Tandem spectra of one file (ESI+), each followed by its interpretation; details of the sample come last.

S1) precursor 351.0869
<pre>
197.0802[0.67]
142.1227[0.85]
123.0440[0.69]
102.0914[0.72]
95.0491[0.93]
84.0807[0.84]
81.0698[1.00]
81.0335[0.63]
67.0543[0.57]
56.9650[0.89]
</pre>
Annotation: Low-mass fragments fit 142.1227 C8H16NO+, 84.0807 C5H10N+, 81.0698 C6H9+, 67.0543 C5H7+. Commonly read as 84.0807 (lysine or pipecolate immonium), though other structures fit. Retention 2.8 min.

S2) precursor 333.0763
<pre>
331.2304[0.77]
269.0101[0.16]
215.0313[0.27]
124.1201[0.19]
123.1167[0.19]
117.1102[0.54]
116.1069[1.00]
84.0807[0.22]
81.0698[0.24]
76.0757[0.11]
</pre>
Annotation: Low-mass fragments fit 123.1167 C9H15+, 84.0807 C5H10N+, 81.0698 C6H9+, 76.0757 C3H10NO+. Commonly read as 84.0807 (lysine or pipecolate immonium), though other structures fit. Retention 2.8 min.

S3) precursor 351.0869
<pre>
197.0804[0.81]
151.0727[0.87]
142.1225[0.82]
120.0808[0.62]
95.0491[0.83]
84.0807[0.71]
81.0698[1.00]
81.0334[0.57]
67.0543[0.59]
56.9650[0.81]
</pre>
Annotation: Low-mass fragments fit 120.0808 C8H10N+, 84.0807 C5H10N+, 81.0698 C6H9+, 67.0543 C5H7+. Commonly read as 120.0808 (phenylalanine immonium), 84.0807 (lysine or pipecolate immonium), though other structures fit. Retention 2.8 min.

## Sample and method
MS platform: Q Exactive
Run type: pooled QC
Method: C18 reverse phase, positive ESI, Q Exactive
Project: Chemical and Genetic Fungal Diversity
